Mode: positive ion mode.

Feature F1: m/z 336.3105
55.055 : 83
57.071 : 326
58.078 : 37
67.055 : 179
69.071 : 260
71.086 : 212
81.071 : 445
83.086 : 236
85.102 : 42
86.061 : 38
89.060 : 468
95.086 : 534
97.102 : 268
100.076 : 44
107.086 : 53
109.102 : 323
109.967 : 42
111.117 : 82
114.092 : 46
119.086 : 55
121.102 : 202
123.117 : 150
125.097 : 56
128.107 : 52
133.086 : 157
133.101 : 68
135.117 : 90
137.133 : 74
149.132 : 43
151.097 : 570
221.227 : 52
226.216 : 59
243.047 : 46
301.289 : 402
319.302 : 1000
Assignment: The ion is C18H42NO4+. A better scan would help confirm this. (p = 0.96). Observed at 11.6 min.
Peaks: m/z 55.055 C4H7+; m/z 57.071 C4H9+; m/z 67.055 C5H7+; m/z 69.071 C5H9+; m/z 71.086 C5H11+; m/z 81.071 C6H9+; m/z 83.086 C6H11+; m/z 85.102 C6H13+; m/z 95.086 C7H11+; m/z 97.102 C7H13+; m/z 107.086 C8H11+; m/z 109.102 C8H13+; m/z 111.117 C8H15+; m/z 119.086 C9H11+; m/z 121.102 C9H13+; m/z 123.117 C9H15+; m/z 125.097 C8H13O+; m/z 133.101 C10H13+; m/z 135.117 C10H15+; m/z 137.133 C10H17+; m/z 149.132 C11H17+; m/z 151.097 C6H15O4+; m/z 221.227 C16H29+

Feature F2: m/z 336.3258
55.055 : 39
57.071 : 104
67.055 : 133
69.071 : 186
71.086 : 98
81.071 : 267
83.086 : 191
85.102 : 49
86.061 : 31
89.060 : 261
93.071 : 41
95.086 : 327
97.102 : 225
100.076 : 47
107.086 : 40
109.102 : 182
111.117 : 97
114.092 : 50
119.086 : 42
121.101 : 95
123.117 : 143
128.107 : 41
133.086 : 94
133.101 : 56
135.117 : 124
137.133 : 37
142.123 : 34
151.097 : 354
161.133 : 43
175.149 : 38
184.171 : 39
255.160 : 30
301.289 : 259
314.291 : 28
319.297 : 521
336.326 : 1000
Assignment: Tentative composition C22H42NO+. (p = 0.52). Observed at 11.6 min.
Peaks: m/z 55.055 C4H7+; m/z 57.071 C4H9+; m/z 67.055 C5H7+; m/z 69.071 C5H9+; m/z 71.086 C5H11+; m/z 81.071 C6H9+; m/z 83.086 C6H11+; m/z 85.102 C6H13+; m/z 86.061 C4H8NO+; m/z 93.071 C7H9+; m/z 95.086 C7H11+; m/z 97.102 C7H13+; m/z 100.076 C5H10NO+; m/z 107.086 C8H11+; m/z 109.102 C8H13+; m/z 111.117 C8H15+; m/z 114.092 C6H12NO+; m/z 119.086 C9H11+; m/z 121.101 C9H13+; m/z 123.117 C9H15+; m/z 128.107 C7H14NO+; m/z 133.101 C10H13+; m/z 135.117 C10H15+; m/z 137.133 C10H17+; m/z 142.123 C8H16NO+; m/z 161.133 C12H17+; m/z 175.149 C13H19+; m/z 184.171 C11H22NO+; m/z 301.289 C22H37+ (H2O + NH3 lost); m/z 336.326 C22H42NO+ precursor

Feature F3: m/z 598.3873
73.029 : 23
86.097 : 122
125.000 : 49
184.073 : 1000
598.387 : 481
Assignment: Tentative composition C32H57NO7P+. (p = 0.86). Observed at 11.6 min.
Peaks: m/z 86.097 C5H12N+; m/z 125.000 C2H6O4P+; m/z 598.387 C32H57NO7P+ precursor

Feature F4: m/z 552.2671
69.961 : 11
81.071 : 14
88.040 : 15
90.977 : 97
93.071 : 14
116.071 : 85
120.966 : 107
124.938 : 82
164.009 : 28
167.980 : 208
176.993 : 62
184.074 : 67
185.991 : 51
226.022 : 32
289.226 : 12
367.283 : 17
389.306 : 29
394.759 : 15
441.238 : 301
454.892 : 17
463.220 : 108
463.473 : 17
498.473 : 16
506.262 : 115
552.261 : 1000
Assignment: By mass alone: 116.071 C5H10NO2+, 88.040 C3H6NO2+. Observed at 11.6 min.

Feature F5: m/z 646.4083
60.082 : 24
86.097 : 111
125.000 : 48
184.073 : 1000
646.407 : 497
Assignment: Tentative composition C33H61NO9P+. Observed at 11.6 min.
Peaks: m/z 86.097 C5H12N+; m/z 125.000 C2H6O4P+; m/z 646.407 C33H61NO9P+ precursor

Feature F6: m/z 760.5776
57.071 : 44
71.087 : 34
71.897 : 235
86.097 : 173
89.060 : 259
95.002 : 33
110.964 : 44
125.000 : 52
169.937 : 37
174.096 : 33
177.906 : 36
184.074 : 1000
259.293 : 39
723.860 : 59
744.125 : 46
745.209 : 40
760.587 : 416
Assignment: By mass alone: 89.060 C4H9O2+, 86.097 C5H12N+. Observed at 11.6 min.

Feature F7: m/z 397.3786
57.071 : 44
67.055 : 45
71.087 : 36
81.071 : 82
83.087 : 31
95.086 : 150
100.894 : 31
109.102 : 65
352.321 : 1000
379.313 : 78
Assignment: Tentative composition C24H49N2O2+. (p = 0.79). Observed at 11.6 min.
Peaks: m/z 57.071 C4H9+; m/z 67.055 C5H7+; m/z 81.071 C6H9+; m/z 95.086 C7H11+; m/z 109.102 C8H13+; m/z 352.321 C22H42NO2+ (C2H7N lost)

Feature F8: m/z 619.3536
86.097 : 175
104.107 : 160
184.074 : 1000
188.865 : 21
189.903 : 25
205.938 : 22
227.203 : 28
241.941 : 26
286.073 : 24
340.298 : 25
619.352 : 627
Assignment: By mass alone: 104.107 C5H14NO+, 86.097 C5H12N+. Observed at 11.7 min.

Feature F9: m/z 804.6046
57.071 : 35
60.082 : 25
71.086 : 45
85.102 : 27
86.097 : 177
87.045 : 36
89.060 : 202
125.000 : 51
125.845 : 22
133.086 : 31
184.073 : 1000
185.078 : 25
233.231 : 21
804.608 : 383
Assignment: By mass alone: 89.060 C4H9O2+, 86.097 C5H12N+. Observed at 11.7 min.

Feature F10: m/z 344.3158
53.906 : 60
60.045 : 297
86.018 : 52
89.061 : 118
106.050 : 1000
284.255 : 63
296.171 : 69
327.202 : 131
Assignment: Likely formula C20H41NO3 ([M+H]+, ion C20H42NO3+). (p = 0.74). Observed at 11.7 min.
Peaks: m/z 60.045 C2H6NO+; m/z 106.050 C3H8NO3+

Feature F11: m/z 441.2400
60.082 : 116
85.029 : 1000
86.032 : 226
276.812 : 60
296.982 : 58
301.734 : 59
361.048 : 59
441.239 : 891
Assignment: By mass alone: 85.029 C4H5O2+, 60.082 C3H10N+. Observed at 11.7 min.

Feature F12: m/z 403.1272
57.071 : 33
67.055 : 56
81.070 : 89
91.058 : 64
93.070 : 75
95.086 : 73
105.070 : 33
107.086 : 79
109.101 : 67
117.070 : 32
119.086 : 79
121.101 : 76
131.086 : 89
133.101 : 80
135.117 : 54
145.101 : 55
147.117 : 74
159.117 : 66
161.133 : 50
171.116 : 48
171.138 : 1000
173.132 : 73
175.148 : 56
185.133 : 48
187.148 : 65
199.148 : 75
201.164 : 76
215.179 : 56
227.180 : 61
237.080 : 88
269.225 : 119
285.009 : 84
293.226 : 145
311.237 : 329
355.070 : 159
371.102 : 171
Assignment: Precursor loses CH4O to 371.102. By mass alone: 159.117 C12H15+, 147.117 C11H15+, 145.101 C11H13+, 133.101 C10H13+, 131.086 C10H11+, 121.101 C9H13+, 119.086 C9H11+, 109.101 C8H13+, 107.086 C8H11+, 95.086 C7H11+, 93.070 C7H9+, 81.070 C6H9+, 67.055 C5H7+. Observed at 11.7 min.

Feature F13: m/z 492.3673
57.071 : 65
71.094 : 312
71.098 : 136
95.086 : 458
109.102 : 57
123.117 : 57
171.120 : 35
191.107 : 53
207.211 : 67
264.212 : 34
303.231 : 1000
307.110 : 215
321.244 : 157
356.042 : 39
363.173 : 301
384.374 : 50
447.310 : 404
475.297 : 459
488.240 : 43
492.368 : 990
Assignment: Precursor loses C2H7N to 447.310. By mass alone: 123.117 C9H15+, 109.102 C8H13+, 95.086 C7H11+, 57.071 C4H9+. Observed at 11.7 min.

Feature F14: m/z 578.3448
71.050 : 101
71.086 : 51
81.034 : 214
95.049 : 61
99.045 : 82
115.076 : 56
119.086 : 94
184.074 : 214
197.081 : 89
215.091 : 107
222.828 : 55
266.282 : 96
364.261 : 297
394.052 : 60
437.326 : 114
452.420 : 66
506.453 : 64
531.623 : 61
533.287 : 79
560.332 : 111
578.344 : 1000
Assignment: Precursor loses C2H8NO4P to 437.326. Tentative formulas, best first: C28H53NO9P+ (score 0.81, explains 64%); C33H49NNaO6+ (score 0.10, explains 64%). If right, neutral C28H52NO9P, [M+H]+. Under C28H53NO9P+: peaks explained: 533.287 C26H46O9P+, 437.326 C26H45O5+, 197.081 C10H13O4+, 119.086 C9H11+, 115.076 C6H11O2+, 99.045 C5H7O2+, 95.049 C6H7O+, 81.034 C5H5O+, 71.086 C5H11+, 71.050 C4H7O+. Observed at 11.7 min.

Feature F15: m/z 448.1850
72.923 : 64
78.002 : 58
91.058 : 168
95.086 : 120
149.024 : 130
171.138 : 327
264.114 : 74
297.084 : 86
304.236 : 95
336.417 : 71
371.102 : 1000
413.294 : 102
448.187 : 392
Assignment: By mass alone: 95.086 C7H11+. Tentative formulas, best first: C16H34NO11S+ (score 0.17, explains 69%). Observed at 11.7 min.

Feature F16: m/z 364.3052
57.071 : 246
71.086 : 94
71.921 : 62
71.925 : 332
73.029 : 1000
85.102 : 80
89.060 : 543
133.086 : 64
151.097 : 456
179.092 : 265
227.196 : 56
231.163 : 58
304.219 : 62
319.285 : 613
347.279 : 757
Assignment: Tentatively 2-[2-(2-dodecoxyethoxy)ethoxy]ethyl formate, CCCCCCCCCCCCOCCOCCOCCOC=O or a related isomer (C19H38O5, [M+NH4]+). (p = 0.69). Observed at 11.7 min.
Structure candidates for C19H38O5 [M+NH4]+, most likely first: 2-[2-(2-dodecoxyethoxy)ethoxy]ethyl formate, CCCCCCCCCCCCOCCOCCOCCOC=O 69%; none of these 31%
Peaks: m/z 57.071 C4H9+; m/z 71.086 C5H11+; m/z 73.029 C3H5O2+; m/z 85.102 C6H13+; m/z 151.097 C6H15O4+; m/z 179.092 C7H15O5+; m/z 319.285 C18H39O4+ (CH3NO lost)

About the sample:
Organism or sample type: Mus musculus
MS platform: Q Exactive
Genotype: wild type
Method: reverse phase LC, Q Exactive, positive mode
Material: whole brain
Extract: chloroform lipid extract, 3x diluted
Project: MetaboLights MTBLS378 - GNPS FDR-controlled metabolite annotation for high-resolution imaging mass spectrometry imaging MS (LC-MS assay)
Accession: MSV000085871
